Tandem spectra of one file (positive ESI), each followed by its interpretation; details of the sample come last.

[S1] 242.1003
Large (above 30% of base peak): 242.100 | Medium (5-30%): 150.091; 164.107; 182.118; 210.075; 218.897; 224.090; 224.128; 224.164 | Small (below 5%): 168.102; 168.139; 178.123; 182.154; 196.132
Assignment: Best ion formula, uncertain: C9H17NNaO5+. This ion alone may not settle the call. Eluted at 0.7 min.

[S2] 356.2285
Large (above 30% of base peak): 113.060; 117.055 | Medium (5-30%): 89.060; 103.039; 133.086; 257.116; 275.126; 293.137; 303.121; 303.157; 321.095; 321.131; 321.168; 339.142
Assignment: C15H34NO8+; most likely C15H30O8 as [M+NH4]+. No structure assigned. This scan alone may not settle the call. Eluted at 4.6 min.
Peak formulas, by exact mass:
  89.060 = C4H9O2+
  103.039 = C4H7O3+
  113.060 = C6H9O2+
  117.055 = C5H9O3+
  133.086 = C6H13O3+

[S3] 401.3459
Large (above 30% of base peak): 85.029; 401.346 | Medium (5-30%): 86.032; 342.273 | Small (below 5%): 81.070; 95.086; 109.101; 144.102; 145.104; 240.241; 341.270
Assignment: Ion formula C23H46NO4+; adduct and structure open. The selected precursor is its M+1 isotope peak. Eluted at 10.0 min.

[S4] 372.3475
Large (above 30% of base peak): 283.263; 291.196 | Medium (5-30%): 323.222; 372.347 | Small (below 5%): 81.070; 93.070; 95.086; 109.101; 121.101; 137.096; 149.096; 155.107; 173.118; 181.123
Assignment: Best ion formula, uncertain: C22H46NO3+. This spectrum alone may not be enough to confirm it. Eluted at 10.1 min.
Peak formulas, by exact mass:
  283.263 = C18H35O2+
  372.347 = precursor

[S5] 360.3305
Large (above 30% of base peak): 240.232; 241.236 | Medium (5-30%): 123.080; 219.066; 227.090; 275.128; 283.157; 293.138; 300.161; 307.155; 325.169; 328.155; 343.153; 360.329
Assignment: Best ion formula, uncertain: C20H43N2O3+. The selected precursor is its M+1 isotope peak. Eluted at 7.8 min.

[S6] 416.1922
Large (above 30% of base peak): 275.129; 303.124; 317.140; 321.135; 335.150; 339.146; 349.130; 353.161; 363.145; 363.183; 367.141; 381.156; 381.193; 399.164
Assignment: C19H30NO9+; most likely C19H26O9 as [M+NH4]+. No structure assigned. Eluted at 6.1 min.

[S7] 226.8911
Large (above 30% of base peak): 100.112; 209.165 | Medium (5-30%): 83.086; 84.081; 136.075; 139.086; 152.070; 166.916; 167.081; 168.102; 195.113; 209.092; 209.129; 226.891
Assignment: No formula scored well. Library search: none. Eluted at 0.7 min.

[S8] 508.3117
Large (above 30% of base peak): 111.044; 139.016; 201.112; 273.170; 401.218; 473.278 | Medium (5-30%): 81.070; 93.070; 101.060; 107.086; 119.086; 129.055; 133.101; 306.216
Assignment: Best ion formula, uncertain: C24H46NO10+. This ion alone may not settle the call. Eluted at 8.6 min.
Peak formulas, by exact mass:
  81.070 = C6H9+
  93.070 = C7H9+
  101.060 = C5H9O2+
  107.086 = C8H11+
  111.044 = C6H7O2+
  119.086 = C9H11+
  129.055 = C6H9O3+
  133.101 = C10H13+
  201.112 = C10H17O4+
  273.170 = C14H25O5+

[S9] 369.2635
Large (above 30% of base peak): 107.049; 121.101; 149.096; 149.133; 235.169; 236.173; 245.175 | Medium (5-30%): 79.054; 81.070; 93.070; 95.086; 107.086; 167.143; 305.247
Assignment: C21H37O5+; most likely C21H36O5 as [M+H]+. No structure assigned. Eluted at 10.8 min.
Peak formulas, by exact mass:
  79.054 = C6H7+
  81.070 = C6H9+
  93.070 = C7H9+
  95.086 = C7H11+
  107.049 = C7H7O+
  107.086 = C8H11+
  121.101 = C9H13+
  149.096 = C10H13O+
  149.133 = C11H17+
  167.143 = C11H19O+
  235.169 = C15H23O2+
  245.175 = C13H25O4+
  305.247 = C20H33O2+

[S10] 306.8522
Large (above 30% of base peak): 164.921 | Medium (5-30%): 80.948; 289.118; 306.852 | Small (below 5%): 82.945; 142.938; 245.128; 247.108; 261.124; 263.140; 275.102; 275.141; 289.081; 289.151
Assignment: Likely inorganic or metal-containing ion. Eluted at 0.7 min.

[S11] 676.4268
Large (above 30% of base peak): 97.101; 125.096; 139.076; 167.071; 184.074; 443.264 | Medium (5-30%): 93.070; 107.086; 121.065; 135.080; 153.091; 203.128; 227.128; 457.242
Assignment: Formula candidates: C34H62NO12+ (score 0.80, explains 91%). If right, neutral C34H58O12, [M+NH4]+. If C34H62NO12+: assigned ions: 457.242 C23H37O9+, 443.264 C23H39O8+, 227.128 C12H19O4+, 203.128 C10H19O4+, 167.071 C9H11O3+, 153.091 C9H13O2+, 139.076 C8H11O2+, 135.080 C9H11O+, 125.096 C8H13O+, 121.065 C8H9O+, 107.086 C8H11+, 97.101 C7H13+, 93.070 C7H9+. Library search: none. Eluted at 10.4 min.

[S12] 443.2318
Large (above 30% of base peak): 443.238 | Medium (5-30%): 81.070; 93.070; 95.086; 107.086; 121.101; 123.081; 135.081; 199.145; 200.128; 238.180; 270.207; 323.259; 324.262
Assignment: Small ions: 135.081 C9H11O+, 123.081 C8H11O+, 121.101 C9H13+, 107.086 C8H11+, 95.086 C7H11+, 93.070 C7H9+, 81.070 C6H9+. No formula scored well. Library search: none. Eluted at 9.1 min.

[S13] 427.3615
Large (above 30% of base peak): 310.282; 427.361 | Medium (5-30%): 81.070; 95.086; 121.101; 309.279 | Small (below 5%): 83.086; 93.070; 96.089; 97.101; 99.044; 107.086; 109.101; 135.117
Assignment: Best ion formula, uncertain: C25H48NO4+. The selected precursor is its M+1 isotope peak. Eluted at 10.2 min.

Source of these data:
Source given for the study: Ocean Environmental Samples
Acquired on: Q Exactive
Sample metadata: method: Q Exactive
Title: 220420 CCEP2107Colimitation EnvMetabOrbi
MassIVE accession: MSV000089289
